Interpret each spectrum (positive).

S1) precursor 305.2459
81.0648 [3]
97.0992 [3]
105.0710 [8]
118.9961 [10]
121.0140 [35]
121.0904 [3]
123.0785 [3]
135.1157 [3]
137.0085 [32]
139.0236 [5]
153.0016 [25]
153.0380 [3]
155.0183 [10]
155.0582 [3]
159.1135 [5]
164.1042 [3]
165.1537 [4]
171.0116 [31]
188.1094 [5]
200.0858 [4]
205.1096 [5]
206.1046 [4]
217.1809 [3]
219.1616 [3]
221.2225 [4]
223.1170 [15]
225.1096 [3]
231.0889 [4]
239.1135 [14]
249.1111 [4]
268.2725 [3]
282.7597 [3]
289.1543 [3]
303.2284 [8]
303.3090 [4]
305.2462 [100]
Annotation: Tentative composition C20H33O2+. A better scan would help confirm this. Retention 6.1 min.

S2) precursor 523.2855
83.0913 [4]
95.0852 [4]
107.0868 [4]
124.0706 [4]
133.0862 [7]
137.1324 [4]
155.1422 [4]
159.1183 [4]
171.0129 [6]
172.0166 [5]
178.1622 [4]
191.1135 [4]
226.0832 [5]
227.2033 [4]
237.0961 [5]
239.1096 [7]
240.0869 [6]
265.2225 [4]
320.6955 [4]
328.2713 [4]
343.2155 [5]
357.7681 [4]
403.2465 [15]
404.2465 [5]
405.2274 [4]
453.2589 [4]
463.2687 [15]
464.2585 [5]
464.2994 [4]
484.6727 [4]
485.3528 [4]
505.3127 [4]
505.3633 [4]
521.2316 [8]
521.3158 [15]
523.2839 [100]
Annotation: Tentative composition C26H44NaO9+. A better scan would help confirm this. Retention 6.2 min.

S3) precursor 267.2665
79.0540 [11] (C6H7+)
81.0692 [47] (C6H9+)
83.0849 [49] (C6H11+)
84.0887 [14]
85.1004 [12] (C6H13+)
95.0485 [15]
95.0842 [100]
97.1006 [39] (C7H13+)
98.1043 [7]
99.0429 [11]
109.1005 [62] (C8H13+)
111.1158 [24] (C8H15+)
113.0941 [8]
121.0644 [8]
121.0986 [8]
123.1176 [21] (C9H15+)
125.1290 [10]
127.1080 [6]
135.1141 [18]
137.1355 [7]
151.1496 [22]
165.1670 [20]
183.1737 [10] (C12H23O+)
185.1867 [9]
193.1574 [6]
193.1962 [13]
212.1454 [12]
221.1475 [9]
225.2189 [11]
233.2263 [10] (C17H29+)
249.1786 [8]
249.2192 [7]
249.2573 [50] (C18H33+)
250.2591 [11]
251.1999 [61]
267.2675 [95] (C18H35O+ precursor)
Annotation: Ion formula C18H35O+; adduct and structure open. Retention 6.0 min.

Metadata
Instrument: maXis
Study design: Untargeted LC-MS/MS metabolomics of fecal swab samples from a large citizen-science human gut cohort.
This injection: run type: blank
Study: AmericanGut3K dataset
